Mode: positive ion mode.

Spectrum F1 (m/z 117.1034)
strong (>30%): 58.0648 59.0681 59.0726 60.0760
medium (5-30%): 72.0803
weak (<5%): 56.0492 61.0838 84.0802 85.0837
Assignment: No formula scored well. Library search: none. The spectrum may be mixed. RT 214 s. Collision energy 35.

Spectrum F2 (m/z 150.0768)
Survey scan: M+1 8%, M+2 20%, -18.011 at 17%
strong (>30%): 150.0767 [C6H8N5+ (precursor)]
medium (5-30%): 94.0395 [C4H4N3+ loss of C2H4N2] 108.0425 [C4H4N4+•] 123.0660 [C5H7N4+ loss of HCN]
weak (<5%): 65.0874 67.8957 82.0396 [C3H4N3+ loss of C3H4N2] 107.0596 112.0498 135.0535 [C5H5N5+•]
Assignment: [M+H]+ of C6H7N5; best candidate, uncertain: CNc1ncnc2nc[nH]c12. RT 225 s. Collision energy 35.
Structure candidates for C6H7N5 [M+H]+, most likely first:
CNc1ncnc2nc[nH]c12 66%
3-methyladenine, Cn1cnc(=N)c2nc[nH]c21 9%
other 25%

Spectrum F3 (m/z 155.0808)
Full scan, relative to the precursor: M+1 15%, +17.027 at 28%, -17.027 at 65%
strong (>30%): 81.0443 [C4H5N2+ (piece *Cc1c[nH]cn1)] 95.0599 [C5H7N2+ (piece *CCc1c[nH]cn1)] 123.0547 [C6H7N2O+ loss of CH4O]
medium (5-30%): 68.0491 [C4H6N+ loss of C3H5NO2] 73.0757 [C3H9N2+ loss of C4H2O2] 78.0760 85.0756 [C4H9N2+ loss of C3H2O2] 155.0809 [C7H11N2O2+ (precursor)]
weak (<5%): 52.9578 72.9261
Assignment: [M+H]+ of C7H10N2O2, probably COC(=O)CCc1c[nH]cn1. RT 225 s. Collision energy 35.
Structure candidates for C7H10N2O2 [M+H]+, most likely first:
COC(=O)CCc1c[nH]cn1 76%
other 24%

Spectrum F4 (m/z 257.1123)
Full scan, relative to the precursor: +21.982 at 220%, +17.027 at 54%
strong (>30%): 72.0804 [C4H10N+]
medium (5-30%): 73.9361 86.0960 [C5H12N+] 138.0450 161.0050 201.0388
Assignment: Tentative composition C11H17N2O5+. This scan alone may not settle the call. RT 230 s. Collision energy 35.

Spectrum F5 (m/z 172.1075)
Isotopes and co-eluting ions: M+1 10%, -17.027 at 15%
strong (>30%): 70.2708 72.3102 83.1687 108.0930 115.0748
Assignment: Tentative composition C7H14N3O2+. This scan alone may not settle the call. Some main peaks are unassigned, so the spectrum may be mixed. RT 234 s. Collision energy 35.

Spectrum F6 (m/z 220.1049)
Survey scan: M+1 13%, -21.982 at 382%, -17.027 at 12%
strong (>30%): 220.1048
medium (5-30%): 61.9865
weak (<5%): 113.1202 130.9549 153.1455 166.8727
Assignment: Ion formula C9H15N3NaO2+; adduct and structure open. This ion alone may not settle the call. RT 239 s. Collision energy 35.

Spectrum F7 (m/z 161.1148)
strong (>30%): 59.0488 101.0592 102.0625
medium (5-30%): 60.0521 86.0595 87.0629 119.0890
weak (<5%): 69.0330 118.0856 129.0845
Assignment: No formula scored well. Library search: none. The spectrum may be mixed. RT 244 s. Collision energy 35.

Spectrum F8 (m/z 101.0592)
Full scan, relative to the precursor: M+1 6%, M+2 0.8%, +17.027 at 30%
strong (>30%): 59.0488 [C3H7O+ loss of C2H2O]
medium (5-30%): 101.0592 [C5H9O2+ (precursor)]
Assignment: Ion formula C5H9O2+; adduct and structure open. Possibly formed in the source. RT 246 s. Collision energy 35.

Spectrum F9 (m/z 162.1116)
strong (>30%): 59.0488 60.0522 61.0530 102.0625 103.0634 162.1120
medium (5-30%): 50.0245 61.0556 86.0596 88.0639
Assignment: No formula scored well. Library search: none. RT 248 s. Collision energy 35.

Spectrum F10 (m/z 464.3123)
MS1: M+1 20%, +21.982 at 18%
strong (>30%): 89.0592 133.0856 195.1220 292.2990 [C20H38N+] 310.3095 [C20H40NO+] 446.3029 464.3122 [C23H47NO6P+ (precursor)]
medium (5-30%): 84.0806 [C5H10N+] 276.7496 447.4031
Assignment: A weak lead: LPE O-18:2, C23H46NO6P, [M+H]+. RT 254 s. Collision energy 35.

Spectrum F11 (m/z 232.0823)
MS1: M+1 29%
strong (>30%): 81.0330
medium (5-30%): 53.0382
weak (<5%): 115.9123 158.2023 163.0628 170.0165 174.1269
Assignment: No formula scored well. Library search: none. RT 259 s. Collision energy 35.

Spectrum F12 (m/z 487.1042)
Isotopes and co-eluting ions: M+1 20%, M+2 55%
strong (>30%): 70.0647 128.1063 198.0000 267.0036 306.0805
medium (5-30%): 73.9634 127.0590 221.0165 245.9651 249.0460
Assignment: No formula scored well. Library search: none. RT 261 s. Collision energy 35.

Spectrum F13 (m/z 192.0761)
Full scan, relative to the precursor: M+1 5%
strong (>30%): 81.0330 [C5H5O+]
medium (5-30%): 53.0383 [C4H5+] 105.0694 [C8H9+ loss of CHN3O2] 133.0641
weak (<5%): 58.0648 98.0959 108.0551 174.1476
Assignment: C9H10N3O2+; most likely C9H9N3O2 as [M+H]+. No structure assigned. RT 268 s. Collision energy 35.

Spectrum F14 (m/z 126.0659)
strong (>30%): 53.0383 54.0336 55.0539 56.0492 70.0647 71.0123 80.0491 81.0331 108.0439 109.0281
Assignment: C5H8N3O+; most likely C5H7N3O as [M+H]+. No structure assigned. The spectrum may be mixed. RT 278 s. Collision energy 35.

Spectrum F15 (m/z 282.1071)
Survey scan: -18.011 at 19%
strong (>30%): 70.0647 [C4H8N+] 134.0957 [C9H12N+] 139.0859 [C7H11N2O+] 151.0858 [C8H11N2O+] 208.1070 [C10H14N3O2+ loss of C2H2O3] 236.1018 [C11H14N3O3+ loss of CH2O2] 254.1123 [C11H16N3O4+ loss of CO] 282.1048 [C12H16N3O5+ (precursor)]
medium (5-30%): 56.0492 [C3H6N+] 111.0913 [C6H11N2+]
Assignment: C12H16N3O5+; most likely C12H15N3O5 as [M+H]+. No structure assigned. RT 279 s. Collision energy 35.

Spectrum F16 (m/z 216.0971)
strong (>30%): 81.0330 [C5H5O+]
medium (5-30%): 53.0383 [C4H5+] 55.0174 [C3H3O+] 75.0548 [C2H7N2O+] 98.0596 [C5H8NO+] 110.0595 [C6H8NO+] 118.0856 [C5H12NO2+ loss of C3H2N2O2] 127.0860 [C6H11N2O+ loss of C2H3NO3] 171.0755 [C7H11N2O3+ loss of CH3NO]
weak (<5%): 70.0649
Assignment: C8H14N3O4+; most likely C8H13N3O4 as [M+H]+. No structure assigned. Class: Carboxylic acids and derivatives. The spectrum may be mixed. RT 283 s. Collision energy 35.

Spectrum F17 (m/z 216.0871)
strong (>30%): 81.0331 [C5H5O+]
medium (5-30%): 127.0862
weak (<5%): 53.0384 [C4H5+] 98.0596 110.0595 [C6H8NO+] 125.0301 136.9380 171.0754
Assignment: [M+H]+ of C10H9N5O; a weak lead is kinetin, c1coc(CNc2[nH]cnc3ncnc2-3)c1 or something close to it. Class: Imidazopyrimidines. RT 285 s. Collision energy 35.
Structure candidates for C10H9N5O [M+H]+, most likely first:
kinetin, c1coc(CNc2[nH]cnc3ncnc2-3)c1 28%
3-(furan-2-ylmethyl)-7H-purin-6-imine, N=c1ncn(Cc2ccco2)c2nc[nH]c12 6%
N-(furan-2-ylmethyl)-1H-pyrazolo[5,4-d]pyrimidin-4-amine, c1coc(CN=c2ncnc3[nH][nH]cc2-3)c1 6%
9-(furan-2-ylmethyl)purin-6-amine, Nc1ncnc2c1ncn2Cc1ccco1 3%
other 57%

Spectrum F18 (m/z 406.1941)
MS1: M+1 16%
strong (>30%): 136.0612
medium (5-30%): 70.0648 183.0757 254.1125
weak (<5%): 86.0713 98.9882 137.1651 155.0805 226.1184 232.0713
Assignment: No formula scored well. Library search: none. RT 287 s. Collision energy 35.

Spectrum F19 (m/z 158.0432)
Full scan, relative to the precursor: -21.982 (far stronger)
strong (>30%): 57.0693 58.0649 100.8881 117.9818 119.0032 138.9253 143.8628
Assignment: Ion formula C5H5N5Na+; adduct and structure open. This ion alone may not settle the call. Some main peaks are unassigned, so the spectrum may be mixed. RT 288 s. Collision energy 35.

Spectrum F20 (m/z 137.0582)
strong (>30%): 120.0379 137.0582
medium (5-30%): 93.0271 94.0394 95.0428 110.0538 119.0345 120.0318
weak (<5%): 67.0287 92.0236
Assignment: No formula scored well. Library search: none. The spectrum may be mixed. RT 289 s. Collision energy 35.

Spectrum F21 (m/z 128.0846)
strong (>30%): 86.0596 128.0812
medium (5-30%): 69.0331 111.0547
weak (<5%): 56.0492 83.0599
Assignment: No formula scored well. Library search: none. The spectrum may be mixed. RT 292 s. Collision energy 35.

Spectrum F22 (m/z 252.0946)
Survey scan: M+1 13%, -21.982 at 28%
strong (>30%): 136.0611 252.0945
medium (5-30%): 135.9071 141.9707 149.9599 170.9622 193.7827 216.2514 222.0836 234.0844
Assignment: Mass differences fit H2O to 234.0844, CH2O to 222.0836. No formula scored well. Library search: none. RT 296 s. Collision energy 35.

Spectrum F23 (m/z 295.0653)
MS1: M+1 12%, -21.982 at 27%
strong (>30%): 159.0270 [C5H4N4NaO+]
weak (<5%): 71.1727 75.2256 87.4392 97.4961 113.1274 124.8302 151.4927 173.4586 263.5234
Assignment: [2M+Na]+ of C5H4N4O; a weak lead is Allopurinol, Oc1ncnc2n[nH]cc12 or something close to it. This ion alone may not settle the call. RT 306 s. Collision energy 35.

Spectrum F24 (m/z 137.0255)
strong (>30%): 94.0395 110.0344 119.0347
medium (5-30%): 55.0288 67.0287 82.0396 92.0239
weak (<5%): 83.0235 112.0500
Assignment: No formula scored well. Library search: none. The spectrum may be mixed. RT 306 s. Collision energy 35.

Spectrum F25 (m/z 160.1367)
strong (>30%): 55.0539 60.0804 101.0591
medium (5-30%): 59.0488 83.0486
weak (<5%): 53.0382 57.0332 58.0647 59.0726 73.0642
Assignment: No formula scored well. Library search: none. The spectrum may be mixed. RT 317 s. Collision energy 35.

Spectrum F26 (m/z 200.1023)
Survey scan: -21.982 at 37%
strong (>30%): 57.0695 [C4H9+] 87.0435 [C4H7O2+] 154.0969 [C7H12N3O+ loss of CH2O2] 182.0915 [C8H12N3O2+ loss of H2O] 200.1022 [C8H14N3O3+ (precursor)]
medium (5-30%): 52.0820 65.9158 65.9789 99.8511 99.9047
Assignment: Tentative composition C8H14N3O3+. RT 319 s. Collision energy 35.

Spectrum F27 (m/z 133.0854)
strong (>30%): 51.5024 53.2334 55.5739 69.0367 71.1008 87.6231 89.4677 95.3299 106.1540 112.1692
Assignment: Tentative composition C6H13O3+. Possibly formed in the source. Some main peaks are unassigned, so the spectrum may be mixed. RT 332 s. Collision energy 35.

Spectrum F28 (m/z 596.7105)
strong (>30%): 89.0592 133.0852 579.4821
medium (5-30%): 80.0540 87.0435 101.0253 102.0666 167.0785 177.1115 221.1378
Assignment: No formula scored well. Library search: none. The spectrum may be mixed. RT 339 s. Collision energy 35.

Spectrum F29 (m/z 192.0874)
strong (>30%): 105.0693 174.0766 [C8H8N5+ loss of H2O] 192.0871 [C8H10N5O+ (precursor)]
medium (5-30%): 58.0646 133.0641 136.0611 [C5H6N5+ loss of C3H4O]
weak (<5%): 57.0331 [C3H5O+] 153.1063
Assignment: C8H10N5O+; most likely C8H9N5O as [M+H]+. No structure assigned. RT 341 s. Collision energy 35.
Structure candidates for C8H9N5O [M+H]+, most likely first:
3-(6-aminopurin-9-yl)prop-2-en-1-ol, Nc1ncnc2c1ncn2C=CCO 6%
7,8,9,10-tetrahydropyrimido[2,1-f]purin-9-ol, OC1CCn2cnc3ncnc-3c2N1 6%
other 88%

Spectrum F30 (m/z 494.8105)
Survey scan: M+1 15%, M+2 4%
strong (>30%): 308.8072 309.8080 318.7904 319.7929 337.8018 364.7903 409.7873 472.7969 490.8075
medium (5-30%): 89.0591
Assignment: Reads as inorganic or metal-containing ion. RT 346 s. Collision energy 35.

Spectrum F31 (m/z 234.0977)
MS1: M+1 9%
strong (>30%): 136.0612 [C5H6N5+ loss of C5H6O2] 234.0976 [C10H12N5O2+ (precursor)]
medium (5-30%): 67.9499 69.0331 [C4H5O+] 101.9705 230.1672
Assignment: Tentative composition C10H12N5O2+. RT 346 s. Collision energy 35.

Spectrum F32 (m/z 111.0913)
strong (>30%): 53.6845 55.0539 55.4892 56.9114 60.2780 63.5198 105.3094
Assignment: Ion formula C6H11N2+; adduct and structure open. This scan alone may not settle the call. Some main peaks are unassigned, so the spectrum may be mixed. RT 348 s. Collision energy 35.

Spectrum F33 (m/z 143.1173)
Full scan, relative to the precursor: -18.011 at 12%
strong (>30%): 84.0803 [C5H10N+ loss of C2H5NO] 143.1172 [C7H15N2O+ (precursor)]
medium (5-30%): 55.0273 55.0539 [C4H7+ loss of C3H8N2O] 57.0463 70.0648 [C4H8N+ loss of C3H7NO]
Assignment: C7H15N2O+; most likely C7H14N2O as [M+H]+. No structure assigned. RT 350 s. Collision energy 35.

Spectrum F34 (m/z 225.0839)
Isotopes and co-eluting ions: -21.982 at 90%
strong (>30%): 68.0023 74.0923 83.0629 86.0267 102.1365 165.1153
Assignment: Ion formula C8H14N2NaO4+; adduct and structure open. This ion alone may not settle the call. Some main peaks are unassigned, so the spectrum may be mixed. RT 351 s. Collision energy 35.

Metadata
Sample origin: Homo sapiens
Mass spectrometer: Obitrap ID-X Tribrid
Decomposition stage: Fresh
Material: tibial bone
Time: 2-10 days (fresh, pre-placement)
Method: HILIC, positive ESI, metabolomics
Clinical group: deceased body donor
Study: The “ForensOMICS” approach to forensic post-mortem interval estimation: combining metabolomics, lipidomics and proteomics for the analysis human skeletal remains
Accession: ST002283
